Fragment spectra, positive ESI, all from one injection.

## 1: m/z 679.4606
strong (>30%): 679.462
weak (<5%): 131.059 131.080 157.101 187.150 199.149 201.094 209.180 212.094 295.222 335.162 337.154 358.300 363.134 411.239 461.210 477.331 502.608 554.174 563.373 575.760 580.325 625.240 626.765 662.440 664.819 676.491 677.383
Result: Best ion formula, uncertain: C33H68NaO12+. This ion alone may not settle the call. Elutes at 5.3 min.

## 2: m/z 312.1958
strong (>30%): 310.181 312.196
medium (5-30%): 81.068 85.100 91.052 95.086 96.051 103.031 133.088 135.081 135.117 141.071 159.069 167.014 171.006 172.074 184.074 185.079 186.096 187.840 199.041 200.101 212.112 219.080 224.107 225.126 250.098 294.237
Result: Best ion formula, uncertain: C20H26NO2+. A better scan would help confirm this. Elutes at 5.3 min.

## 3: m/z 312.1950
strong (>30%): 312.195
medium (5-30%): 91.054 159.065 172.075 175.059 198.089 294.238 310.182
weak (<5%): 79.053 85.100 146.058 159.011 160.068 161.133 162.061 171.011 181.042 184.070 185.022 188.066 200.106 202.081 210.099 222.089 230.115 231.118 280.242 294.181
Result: Composition C20H26NO2+; not identified further. Elutes at 5.3 min.

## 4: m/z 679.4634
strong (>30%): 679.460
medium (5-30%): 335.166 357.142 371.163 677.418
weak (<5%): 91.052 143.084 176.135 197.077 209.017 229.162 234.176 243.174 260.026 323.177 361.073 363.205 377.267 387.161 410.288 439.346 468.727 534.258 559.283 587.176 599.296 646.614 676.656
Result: Best ion formula, uncertain: C44H64NaO4+. This ion alone may not settle the call. Elutes at 5.3 min.

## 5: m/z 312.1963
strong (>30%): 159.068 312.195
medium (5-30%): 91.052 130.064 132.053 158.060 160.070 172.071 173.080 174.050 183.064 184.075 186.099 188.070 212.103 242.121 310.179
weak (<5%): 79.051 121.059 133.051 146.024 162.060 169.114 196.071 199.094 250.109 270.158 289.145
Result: Best ion formula, uncertain: C20H26NO2+. Elutes at 5.3 min.

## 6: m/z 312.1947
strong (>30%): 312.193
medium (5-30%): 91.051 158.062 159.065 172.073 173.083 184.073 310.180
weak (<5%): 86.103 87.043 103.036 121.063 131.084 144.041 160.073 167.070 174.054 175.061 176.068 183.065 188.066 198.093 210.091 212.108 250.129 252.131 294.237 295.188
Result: Low-mass fragments fit 87.043 C4H7O2+. No confident formula. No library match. Elutes at 5.3 min.

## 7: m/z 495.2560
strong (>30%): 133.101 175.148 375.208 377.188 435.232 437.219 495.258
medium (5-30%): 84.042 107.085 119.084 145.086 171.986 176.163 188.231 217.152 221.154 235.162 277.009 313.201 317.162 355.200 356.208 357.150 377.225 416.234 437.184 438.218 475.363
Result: Mass differences fit C2H4O2 to 435.232. Low-mass fragments fit 107.085 C8H11+. No confident formula. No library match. Elutes at 5.3 min.

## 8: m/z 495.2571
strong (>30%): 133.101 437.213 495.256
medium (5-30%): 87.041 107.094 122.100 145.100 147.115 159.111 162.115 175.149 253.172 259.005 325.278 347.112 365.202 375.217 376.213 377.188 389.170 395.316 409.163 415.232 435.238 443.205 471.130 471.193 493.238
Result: Best ion formula, uncertain: C24H40NaO9+. A better scan would help confirm this. Elutes at 5.3 min.

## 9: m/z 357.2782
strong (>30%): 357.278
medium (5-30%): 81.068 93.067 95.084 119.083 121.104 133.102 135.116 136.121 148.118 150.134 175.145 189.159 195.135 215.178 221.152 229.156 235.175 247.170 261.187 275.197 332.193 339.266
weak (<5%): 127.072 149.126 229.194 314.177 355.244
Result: Composition C24H37O2+; not identified further. Elutes at 5.4 min.

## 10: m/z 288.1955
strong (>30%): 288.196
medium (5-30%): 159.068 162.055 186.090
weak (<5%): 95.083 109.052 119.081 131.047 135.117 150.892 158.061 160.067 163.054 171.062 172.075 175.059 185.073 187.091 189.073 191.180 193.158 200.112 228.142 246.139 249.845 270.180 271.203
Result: Composition C18H26NO2+; not identified further. A better scan would help confirm this. (p = 0.96). Elutes at 5.4 min.
Peak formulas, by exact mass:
  288.196 precursor
  193.158 C13H21O+
  186.090 C12H12NO+
  172.075 C11H10NO+
  162.055 C9H8NO2+
  135.117 C10H15+
  131.047 C9H7O+

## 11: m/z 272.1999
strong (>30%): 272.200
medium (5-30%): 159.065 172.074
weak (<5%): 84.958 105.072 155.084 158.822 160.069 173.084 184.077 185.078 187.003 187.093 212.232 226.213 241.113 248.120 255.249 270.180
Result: Ion C18H26NO+, likely [M+H]+ of C18H25NO; structure open. Elutes at 5.4 min.

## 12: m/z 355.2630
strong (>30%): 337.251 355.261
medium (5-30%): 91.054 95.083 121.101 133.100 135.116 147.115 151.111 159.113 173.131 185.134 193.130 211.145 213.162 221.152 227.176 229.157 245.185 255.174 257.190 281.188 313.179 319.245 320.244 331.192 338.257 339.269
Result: Best ion formula, uncertain: C24H35O2+. May be an in-source fragment. (p = 0.80). Elutes at 5.4 min.
Peak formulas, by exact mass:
  355.261 precursor
  337.251 C24H33O+
  281.188 C20H25O+
  257.190 C18H25O+
  255.174 C18H23O+
  229.157 C16H21O+
  227.176 C17H23+
  221.152 C14H21O2+
  213.162 C16H21+
  211.145 C16H19+
  173.131 C13H17+
  151.111 C10H15O+
  147.115 C11H15+
  135.116 C10H15+
  133.100 C10H13+
  121.101 C9H13+
  91.054 C7H7+

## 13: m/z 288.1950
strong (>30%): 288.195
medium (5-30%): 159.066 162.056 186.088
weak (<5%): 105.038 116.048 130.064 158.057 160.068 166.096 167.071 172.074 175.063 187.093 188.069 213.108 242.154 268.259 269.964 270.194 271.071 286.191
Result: Best ion formula, uncertain: C18H26NO2+. A better scan would help confirm this. Elutes at 5.4 min.

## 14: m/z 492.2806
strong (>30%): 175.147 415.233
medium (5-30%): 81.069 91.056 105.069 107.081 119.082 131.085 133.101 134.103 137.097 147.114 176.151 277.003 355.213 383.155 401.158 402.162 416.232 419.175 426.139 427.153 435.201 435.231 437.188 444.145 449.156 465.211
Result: Ion C23H42NO10+, likely [M+NH4]+ of C23H38O10; structure open. A better scan would help confirm this. (p = 0.87). Elutes at 5.4 min.
Peak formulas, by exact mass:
  415.233 C21H35O8+
  175.147 C13H19+
  133.101 C10H13+
  131.085 C10H11+
  105.069 C8H9+
  81.069 C6H9+

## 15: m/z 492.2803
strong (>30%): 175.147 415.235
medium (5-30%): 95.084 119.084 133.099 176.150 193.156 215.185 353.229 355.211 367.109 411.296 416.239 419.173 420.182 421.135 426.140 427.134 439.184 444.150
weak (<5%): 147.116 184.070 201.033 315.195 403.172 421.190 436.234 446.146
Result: Best ion formula, uncertain: C23H42NO10+. Likely class: Carboxylic acids and derivatives. (p = 0.87). Elutes at 5.4 min.
Peak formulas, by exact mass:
  420.182 C18H30NO10+
  353.229 C20H33O5+
  315.195 C20H27O3+
  193.156 C13H21O+
  175.147 C13H19+
  147.116 C11H15+
  119.084 C9H11+
  95.084 C7H11+

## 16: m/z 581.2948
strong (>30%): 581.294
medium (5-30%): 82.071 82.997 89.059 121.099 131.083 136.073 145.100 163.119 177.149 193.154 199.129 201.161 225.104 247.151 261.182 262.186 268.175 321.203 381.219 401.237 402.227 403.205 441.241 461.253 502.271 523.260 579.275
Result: Best ion formula, uncertain: C30H45O11+. A better scan would help confirm this. Elutes at 5.5 min.

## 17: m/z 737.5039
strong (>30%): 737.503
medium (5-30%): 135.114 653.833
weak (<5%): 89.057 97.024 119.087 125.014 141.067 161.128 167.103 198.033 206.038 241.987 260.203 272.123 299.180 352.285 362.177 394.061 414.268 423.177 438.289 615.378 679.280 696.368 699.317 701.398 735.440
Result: Composition C36H74NaO13+; not identified further. This ion alone may not settle the call. Elutes at 5.5 min.

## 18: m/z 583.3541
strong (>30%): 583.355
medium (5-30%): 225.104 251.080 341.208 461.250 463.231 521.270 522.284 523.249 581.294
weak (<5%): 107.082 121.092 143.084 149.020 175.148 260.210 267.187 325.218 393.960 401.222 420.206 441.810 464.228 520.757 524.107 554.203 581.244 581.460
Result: Best ion formula, uncertain: C33H52NaO7+. This ion alone may not settle the call. Elutes at 5.5 min.

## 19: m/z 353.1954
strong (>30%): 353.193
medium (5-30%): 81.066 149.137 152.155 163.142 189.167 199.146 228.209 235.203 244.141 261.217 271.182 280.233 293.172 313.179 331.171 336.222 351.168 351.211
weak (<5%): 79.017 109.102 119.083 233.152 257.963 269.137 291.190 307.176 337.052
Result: Best ion formula, uncertain: C17H30NaO6+. A better scan would help confirm this. Elutes at 5.5 min.

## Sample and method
Sample origin: Homo sapiens
Instrument: maXis
Study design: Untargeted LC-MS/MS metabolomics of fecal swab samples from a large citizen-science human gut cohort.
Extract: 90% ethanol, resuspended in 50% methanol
Material: feces
Clinical group: unhealthy (not otherwise specified)
Study: AmericanGut3K dataset
Keywords: Fecal
